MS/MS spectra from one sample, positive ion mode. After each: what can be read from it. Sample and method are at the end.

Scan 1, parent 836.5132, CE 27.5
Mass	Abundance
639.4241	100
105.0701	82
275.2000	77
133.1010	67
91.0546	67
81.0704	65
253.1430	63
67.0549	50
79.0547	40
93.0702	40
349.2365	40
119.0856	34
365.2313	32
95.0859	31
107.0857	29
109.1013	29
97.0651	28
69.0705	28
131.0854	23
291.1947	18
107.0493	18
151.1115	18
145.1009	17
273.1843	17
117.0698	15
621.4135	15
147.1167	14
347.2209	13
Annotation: Likely formula C45H70O13 ([M+NH4]+, ion C45H74NO13+). Confidence 0.87.
Annotated peaks: 67.0549 C5H7+; 69.0705 C5H9+; 79.0547 C6H7+; 81.0704 C6H9+; 91.0546 C7H7+; 93.0702 C7H9+; 95.0859 C7H11+; 97.0651 C6H9O+; 105.0701 C8H9+; 107.0493 C7H7O+; 107.0857 C8H11+; 109.1013 C8H13+; 117.0698 C9H9+; 119.0856 C9H11+; 131.0854 C10H11+; 133.1010 C10H13+; 145.1009 C11H13+; 147.1167 C11H15+; 151.1115 C10H15O+; 253.1430 C14H21O4+; 273.1843 C18H25O2+; 275.2000 C18H27O2+; 291.1947 C18H27O3+; 347.2209 C21H31O4+; 349.2365 C21H33O4+; 365.2313 C21H33O5+; 639.4241 C39H59O7+

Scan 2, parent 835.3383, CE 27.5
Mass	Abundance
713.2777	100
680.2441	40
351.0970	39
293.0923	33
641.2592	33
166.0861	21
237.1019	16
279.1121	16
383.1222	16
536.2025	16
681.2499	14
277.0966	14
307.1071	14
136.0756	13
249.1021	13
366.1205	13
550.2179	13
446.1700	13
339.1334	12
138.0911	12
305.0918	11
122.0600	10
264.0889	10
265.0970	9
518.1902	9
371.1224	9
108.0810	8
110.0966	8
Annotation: Likely formula C42H50N4O14 ([M+H]+, ion C42H51N4O14+). Confidence 0.81.
Annotated peaks: 108.0810 C7H10N+; 110.0966 C7H12N+; 122.0600 C7H8NO+; 136.0756 C8H10NO+; 138.0911 C8H12NO+; 166.0861 C9H12NO2+; 237.1019 C15H13N2O+; 249.1021 C16H13N2O+; 265.0970 C16H13N2O2+; 277.0966 C17H13N2O2+; 279.1121 C17H15N2O2+; 293.0923 C17H13N2O3+; 305.0918 C18H13N2O3+; 307.1071 C18H15N2O3+; 339.1334 C19H19N2O4+; 351.0970 C19H15N2O5+; 366.1205 C20H18N2O5+•; 383.1222 C17H21NO9+•; 446.1700 C25H24N3O5+; 536.2025 C28H30N3O8+; 550.2179 C29H32N3O8+; 680.2441 C34H38N3O12+; 713.2777 C35H43N3O13+•

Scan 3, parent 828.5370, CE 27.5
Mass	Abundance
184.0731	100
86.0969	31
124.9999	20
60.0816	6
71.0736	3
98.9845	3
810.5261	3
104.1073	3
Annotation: Likely formula C44H78NO11P ([M+H]+, ion C44H79NO11P+). Confidence 0.87.
Annotated peaks: 60.0816 C3H10N+; 86.0969 C5H12N+; 124.9999 C2H6O4P+; 184.0731 C5H15NO4P+
Candidates for C44H78NO11P [M+H]+, with the chance of each: 0.46 CCCCCC=CCC1C(=CC2OC2CCCC(=O)OC(COC(=O)CCCCCCCCCCCCCCC)COP(=O)([O-])OCC[N+](C)(C)C)C(=O)CC1O; 0.04 CCCCCCCCCCCCCCCC(=O)OCC(COP(=O)([O-])OCC[N+](C)(C)C)OC(=O)CCCC=CCC1OC1C=C1C(=O)CC(O)C1CCCCC; 0.04 CCCCCC=CCC1OC1C=C1C(=O)CC(O)C1CCCC(=O)OC(COC(=O)CCCCCCCCCCCCCCC)COP(=O)([O-])OCC[N+](C)(C)C; 0.46 other

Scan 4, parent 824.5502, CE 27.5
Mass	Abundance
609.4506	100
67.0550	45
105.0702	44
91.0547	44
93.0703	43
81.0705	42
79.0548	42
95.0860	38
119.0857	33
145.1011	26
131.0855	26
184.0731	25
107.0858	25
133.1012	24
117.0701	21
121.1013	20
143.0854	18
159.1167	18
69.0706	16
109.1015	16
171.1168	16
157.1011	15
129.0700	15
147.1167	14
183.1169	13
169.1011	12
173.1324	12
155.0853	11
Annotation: Tentative composition C45H78NO12+. Confidence 0.51.
Annotated peaks: 67.0550 C5H7+; 69.0706 C5H9+; 79.0548 C6H7+; 81.0705 C6H9+; 91.0547 C7H7+; 93.0703 C7H9+; 95.0860 C7H11+; 105.0702 C8H9+; 107.0858 C8H11+; 109.1015 C8H13+; 117.0701 C9H9+; 119.0857 C9H11+; 121.1013 C9H13+; 129.0700 C10H9+; 131.0855 C10H11+; 133.1012 C10H13+; 143.0854 C11H11+; 145.1011 C11H13+; 147.1167 C11H15+; 155.0853 C12H11+; 157.1011 C12H13+; 159.1167 C12H15+; 169.1011 C13H13+; 171.1168 C13H15+; 173.1324 C13H17+; 183.1169 C14H15+; 184.0731 C9H12O4+•

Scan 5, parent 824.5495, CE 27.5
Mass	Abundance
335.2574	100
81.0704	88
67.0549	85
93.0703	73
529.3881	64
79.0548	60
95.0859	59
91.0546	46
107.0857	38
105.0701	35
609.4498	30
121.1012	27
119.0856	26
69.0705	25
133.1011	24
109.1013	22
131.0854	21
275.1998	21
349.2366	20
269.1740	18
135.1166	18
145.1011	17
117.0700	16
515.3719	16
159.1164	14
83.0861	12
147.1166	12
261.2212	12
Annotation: Small ions: 159.1164 C12H15+, 147.1166 C11H15+, 145.1011 C11H13+, 135.1166 C10H15+, 133.1011 C10H13+, 131.0854 C10H11+, 121.1012 C9H13+, 119.0856 C9H11+, 117.0700 C9H9+, 109.1013 C8H13+, 107.0857 C8H11+, 105.0701 C8H9+, 95.0859 C7H11+, 93.0703 C7H9+, 91.0546 C7H7+, 83.0861 C6H11+, 81.0704 C6H9+, 79.0548 C6H7+, 69.0705 C5H9+, 67.0549 C5H7+. Possible markers: 91.0546 (benzyl or tropylium). Formula: undetermined. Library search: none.

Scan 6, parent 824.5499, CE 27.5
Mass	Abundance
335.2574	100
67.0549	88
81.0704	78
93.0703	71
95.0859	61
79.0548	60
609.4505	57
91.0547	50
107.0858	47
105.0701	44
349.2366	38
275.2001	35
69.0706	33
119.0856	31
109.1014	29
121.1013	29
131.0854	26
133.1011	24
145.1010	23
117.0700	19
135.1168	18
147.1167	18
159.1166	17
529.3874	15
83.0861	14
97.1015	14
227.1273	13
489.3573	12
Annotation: Small ions: 159.1166 C12H15+, 147.1167 C11H15+, 145.1010 C11H13+, 135.1168 C10H15+, 133.1011 C10H13+, 131.0854 C10H11+, 121.1013 C9H13+, 119.0856 C9H11+, 117.0700 C9H9+, 109.1014 C8H13+, 107.0858 C8H11+, 105.0701 C8H9+, 97.1015 C7H13+, 95.0859 C7H11+, 93.0703 C7H9+, 91.0547 C7H7+, 83.0861 C6H11+, 81.0704 C6H9+, 79.0548 C6H7+. Possible markers: 91.0547 (benzyl or tropylium). Formula: undetermined. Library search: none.

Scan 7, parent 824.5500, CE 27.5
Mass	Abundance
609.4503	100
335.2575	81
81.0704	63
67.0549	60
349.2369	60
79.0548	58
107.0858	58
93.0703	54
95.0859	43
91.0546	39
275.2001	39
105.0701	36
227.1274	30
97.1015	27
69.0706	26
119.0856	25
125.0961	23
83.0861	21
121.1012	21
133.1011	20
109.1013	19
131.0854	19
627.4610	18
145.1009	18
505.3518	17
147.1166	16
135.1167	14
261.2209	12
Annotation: Small ions: 147.1166 C11H15+, 145.1009 C11H13+, 135.1167 C10H15+, 133.1011 C10H13+, 131.0854 C10H11+, 125.0961 C8H13O+, 121.1012 C9H13+, 119.0856 C9H11+, 109.1013 C8H13+, 107.0858 C8H11+, 105.0701 C8H9+, 97.1015 C7H13+, 95.0859 C7H11+, 93.0703 C7H9+, 91.0546 C7H7+, 83.0861 C6H11+, 81.0704 C6H9+, 79.0548 C6H7+, 69.0706 C5H9+. Possible markers: 91.0546 (benzyl or tropylium). Formula: undetermined. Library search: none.

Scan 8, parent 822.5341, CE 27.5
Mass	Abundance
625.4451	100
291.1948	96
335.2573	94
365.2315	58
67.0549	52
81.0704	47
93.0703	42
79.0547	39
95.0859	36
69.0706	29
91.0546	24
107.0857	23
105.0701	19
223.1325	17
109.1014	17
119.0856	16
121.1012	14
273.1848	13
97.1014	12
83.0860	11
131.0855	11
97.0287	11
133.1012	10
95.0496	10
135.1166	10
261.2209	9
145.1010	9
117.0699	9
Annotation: Likely formula C45H72O12 ([M+NH4]+, ion C45H76NO12+). Confidence 0.74.
Annotated peaks: 67.0549 C5H7+; 69.0706 C5H9+; 79.0547 C6H7+; 81.0704 C6H9+; 83.0860 C6H11+; 91.0546 C7H7+; 93.0703 C7H9+; 95.0496 C6H7O+; 95.0859 C7H11+; 97.0287 C5H5O2+; 97.1014 C7H13+; 105.0701 C8H9+; 107.0857 C8H11+; 109.1014 C8H13+; 117.0699 C9H9+; 119.0856 C9H11+; 121.1012 C9H13+; 131.0855 C10H11+; 133.1012 C10H13+; 135.1166 C10H15+; 145.1010 C11H13+; 223.1325 C13H19O3+; 261.2209 C18H29O+; 273.1848 C18H25O2+; 291.1948 C18H27O3+; 335.2573 C21H35O3+; 365.2315 C21H33O5+; 625.4451 C39H61O6+

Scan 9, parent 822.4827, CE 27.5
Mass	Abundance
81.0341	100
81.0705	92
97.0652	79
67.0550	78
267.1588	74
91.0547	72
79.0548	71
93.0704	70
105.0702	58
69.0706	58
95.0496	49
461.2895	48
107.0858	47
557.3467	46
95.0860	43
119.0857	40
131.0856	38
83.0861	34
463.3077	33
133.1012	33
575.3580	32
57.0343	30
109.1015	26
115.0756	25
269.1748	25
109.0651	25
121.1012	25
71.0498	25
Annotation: Small ions: 133.1012 C10H13+, 131.0856 C10H11+, 121.1012 C9H13+, 119.0857 C9H11+, 115.0756 C6H11O2+, 109.1015 C8H13+, 109.0651 C7H9O+, 107.0858 C8H11+, 105.0702 C8H9+, 97.0652 C6H9O+, 95.0860 C7H11+, 95.0496 C6H7O+, 93.0704 C7H9+, 91.0547 C7H7+, 83.0861 C6H11+, 81.0705 C6H9+, 81.0341 C5H5O+, 79.0548 C6H7+, 71.0498 C4H7O+. Possible markers: 91.0547 (benzyl or tropylium). Formula: undetermined. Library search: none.

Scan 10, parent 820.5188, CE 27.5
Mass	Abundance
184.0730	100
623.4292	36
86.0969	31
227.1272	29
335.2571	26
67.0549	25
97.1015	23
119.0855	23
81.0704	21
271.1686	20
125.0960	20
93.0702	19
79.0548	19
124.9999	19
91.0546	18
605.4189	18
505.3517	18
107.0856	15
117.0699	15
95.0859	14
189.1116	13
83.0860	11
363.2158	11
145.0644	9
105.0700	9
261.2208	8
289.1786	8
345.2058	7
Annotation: Small ions: 125.0960 C8H13O+, 119.0855 C9H11+, 117.0699 C9H9+, 107.0856 C8H11+, 105.0700 C8H9+, 97.1015 C7H13+, 95.0859 C7H11+, 93.0702 C7H9+, 91.0546 C7H7+, 86.0969 C5H12N+, 83.0860 C6H11+, 81.0704 C6H9+, 79.0548 C6H7+, 67.0549 C5H7+. Possible markers: 91.0546 (benzyl or tropylium). Formula: undetermined. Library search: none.

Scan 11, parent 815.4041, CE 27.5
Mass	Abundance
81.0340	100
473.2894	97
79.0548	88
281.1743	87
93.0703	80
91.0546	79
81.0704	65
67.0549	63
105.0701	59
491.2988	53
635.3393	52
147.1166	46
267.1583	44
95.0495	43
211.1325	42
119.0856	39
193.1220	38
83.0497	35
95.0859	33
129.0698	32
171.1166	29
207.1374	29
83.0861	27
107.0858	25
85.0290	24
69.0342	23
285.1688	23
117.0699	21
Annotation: Tentative composition C40H63O17+. Confidence 0.63.
Annotated peaks: 67.0549 C5H7+; 69.0342 C4H5O+; 79.0548 C6H7+; 81.0340 C5H5O+; 81.0704 C6H9+; 83.0497 C5H7O+; 83.0861 C6H11+; 85.0290 C4H5O2+; 91.0546 C7H7+; 93.0703 C7H9+; 95.0495 C6H7O+; 95.0859 C7H11+; 105.0701 C8H9+; 107.0858 C8H11+; 117.0699 C9H9+; 119.0856 C9H11+; 129.0698 C10H9+; 147.1166 C11H15+; 171.1166 C13H15+; 193.1220 C12H17O2+; 207.1374 C13H19O2+; 211.1325 C12H19O3+; 267.1583 C15H23O4+; 281.1743 C16H25O4+; 285.1688 C15H25O5+; 473.2894 C28H41O6+; 491.2988 C28H43O7+

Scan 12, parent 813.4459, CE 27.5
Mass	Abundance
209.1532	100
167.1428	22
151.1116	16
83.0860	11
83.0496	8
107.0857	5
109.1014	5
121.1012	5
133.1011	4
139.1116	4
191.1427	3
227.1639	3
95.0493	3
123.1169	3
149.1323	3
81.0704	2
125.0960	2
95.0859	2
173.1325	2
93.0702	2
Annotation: Small ions: 151.1116 C10H15O+, 109.1014 C8H13+, 107.0857 C8H11+, 83.0860 C6H11+, 83.0496 C5H7O+. Formula: undetermined. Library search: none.

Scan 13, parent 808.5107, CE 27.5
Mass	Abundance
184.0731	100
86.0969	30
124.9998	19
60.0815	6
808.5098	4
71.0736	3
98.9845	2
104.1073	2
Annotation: Tentative composition C44H75NO10P+. Confidence 0.66.
Annotated peaks: 60.0815 C3H10N+; 86.0969 C5H12N+; 124.9998 C2H6O4P+; 184.0731 C5H15NO4P+; 808.5098 precursor

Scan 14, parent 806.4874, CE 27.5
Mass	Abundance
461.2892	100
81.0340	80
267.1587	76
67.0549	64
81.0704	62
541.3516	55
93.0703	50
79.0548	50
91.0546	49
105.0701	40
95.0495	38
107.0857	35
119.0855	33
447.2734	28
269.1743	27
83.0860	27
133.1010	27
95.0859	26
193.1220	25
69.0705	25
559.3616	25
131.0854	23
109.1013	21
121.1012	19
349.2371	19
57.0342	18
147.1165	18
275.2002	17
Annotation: Small ions: 147.1165 C11H15+, 133.1010 C10H13+, 131.0854 C10H11+, 121.1012 C9H13+, 119.0855 C9H11+, 109.1013 C8H13+, 107.0857 C8H11+, 105.0701 C8H9+, 95.0859 C7H11+, 95.0495 C6H7O+, 93.0703 C7H9+, 91.0546 C7H7+, 83.0860 C6H11+, 81.0704 C6H9+, 81.0340 C5H5O+, 79.0548 C6H7+, 69.0705 C5H9+, 67.0549 C5H7+. Possible markers: 91.0546 (benzyl or tropylium). Formula: undetermined. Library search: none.

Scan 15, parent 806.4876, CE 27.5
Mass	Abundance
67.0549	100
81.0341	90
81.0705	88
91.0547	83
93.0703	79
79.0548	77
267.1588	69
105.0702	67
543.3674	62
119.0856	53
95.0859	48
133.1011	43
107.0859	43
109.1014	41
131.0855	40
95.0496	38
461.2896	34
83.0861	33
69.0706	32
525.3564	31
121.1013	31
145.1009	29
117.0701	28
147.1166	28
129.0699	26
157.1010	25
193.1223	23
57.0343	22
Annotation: Small ions: 157.1010 C12H13+, 147.1166 C11H15+, 145.1009 C11H13+, 133.1011 C10H13+, 131.0855 C10H11+, 129.0699 C10H9+, 121.1013 C9H13+, 119.0856 C9H11+, 117.0701 C9H9+, 109.1014 C8H13+, 107.0859 C8H11+, 105.0702 C8H9+, 95.0859 C7H11+, 95.0496 C6H7O+, 93.0703 C7H9+, 91.0547 C7H7+, 83.0861 C6H11+, 81.0705 C6H9+, 81.0341 C5H5O+, 79.0548 C6H7+. Possible markers: 91.0547 (benzyl or tropylium). Formula: undetermined. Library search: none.

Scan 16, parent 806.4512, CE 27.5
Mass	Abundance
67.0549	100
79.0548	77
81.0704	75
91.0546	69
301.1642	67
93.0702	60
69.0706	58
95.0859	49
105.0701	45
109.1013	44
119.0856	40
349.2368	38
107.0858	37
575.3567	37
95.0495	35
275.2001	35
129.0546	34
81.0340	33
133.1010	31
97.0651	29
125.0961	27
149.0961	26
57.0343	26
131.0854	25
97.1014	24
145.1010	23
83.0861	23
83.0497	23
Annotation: Tentative composition C39H68NO16+. Confidence 0.77.
Annotated peaks: 57.0343 C3H5O+; 67.0549 C5H7+; 69.0706 C5H9+; 79.0548 C6H7+; 81.0340 C5H5O+; 81.0704 C6H9+; 83.0497 C5H7O+; 83.0861 C6H11+; 91.0546 C7H7+; 93.0702 C7H9+; 95.0495 C6H7O+; 95.0859 C7H11+; 97.0651 C6H9O+; 97.1014 C7H13+; 105.0701 C8H9+; 107.0858 C8H11+; 109.1013 C8H13+; 119.0856 C9H11+; 125.0961 C8H13O+; 129.0546 C6H9O3+; 131.0854 C10H11+; 133.1010 C10H13+; 145.1010 C11H13+; 149.0961 C10H13O+; 275.2001 C18H27O2+; 301.1642 C15H25O6+; 349.2368 C21H33O4+

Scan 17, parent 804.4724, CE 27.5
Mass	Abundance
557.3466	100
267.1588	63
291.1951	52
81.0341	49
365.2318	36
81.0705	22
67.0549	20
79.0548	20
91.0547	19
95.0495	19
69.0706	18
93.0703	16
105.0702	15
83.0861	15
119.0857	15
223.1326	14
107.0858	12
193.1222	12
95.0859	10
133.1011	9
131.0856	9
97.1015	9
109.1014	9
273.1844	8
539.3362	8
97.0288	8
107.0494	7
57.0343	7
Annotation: Small ions: 133.1011 C10H13+, 131.0856 C10H11+, 119.0857 C9H11+, 109.1014 C8H13+, 107.0858 C8H11+, 107.0494 C7H7O+, 105.0702 C8H9+, 97.1015 C7H13+, 97.0288 C5H5O2+, 95.0859 C7H11+, 95.0495 C6H7O+, 93.0703 C7H9+, 91.0547 C7H7+, 83.0861 C6H11+, 81.0705 C6H9+, 81.0341 C5H5O+, 79.0548 C6H7+, 67.0549 C5H7+. Possible markers: 91.0547 (benzyl or tropylium). Formula: undetermined. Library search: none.

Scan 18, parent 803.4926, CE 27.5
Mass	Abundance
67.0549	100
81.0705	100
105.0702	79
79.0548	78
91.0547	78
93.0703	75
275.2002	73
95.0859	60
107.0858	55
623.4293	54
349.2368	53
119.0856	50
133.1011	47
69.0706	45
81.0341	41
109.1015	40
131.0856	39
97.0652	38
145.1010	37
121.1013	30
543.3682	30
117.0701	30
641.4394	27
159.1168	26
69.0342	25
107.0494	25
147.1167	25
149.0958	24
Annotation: Losses from the precursor: C6H10O5 to 641.4394, C6H12O6 to 623.4293. Small ions: 159.1168 C12H15+, 147.1167 C11H15+, 145.1010 C11H13+, 133.1011 C10H13+, 131.0856 C10H11+, 121.1013 C9H13+, 119.0856 C9H11+, 117.0701 C9H9+, 109.1015 C8H13+, 107.0858 C8H11+, 107.0494 C7H7O+, 105.0702 C8H9+, 97.0652 C6H9O+, 95.0859 C7H11+, 93.0703 C7H9+, 91.0547 C7H7+, 81.0705 C6H9+, 81.0341 C5H5O+, 79.0548 C6H7+, 69.0706 C5H9+, 69.0342 C4H5O+. Possible markers: 91.0547 (benzyl or tropylium). Formula: undetermined. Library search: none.

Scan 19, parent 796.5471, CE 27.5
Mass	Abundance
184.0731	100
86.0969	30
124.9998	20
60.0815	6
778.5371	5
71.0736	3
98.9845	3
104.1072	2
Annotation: Likely formula C44H78NO9P ([M+H]+, ion C44H79NO9P+). Confidence 0.81.
Annotated peaks: 60.0815 C3H10N+; 86.0969 C5H12N+; 124.9998 C2H6O4P+; 184.0731 C5H15NO4P+; 778.5371 C44H77NO8P+ loss of H2O
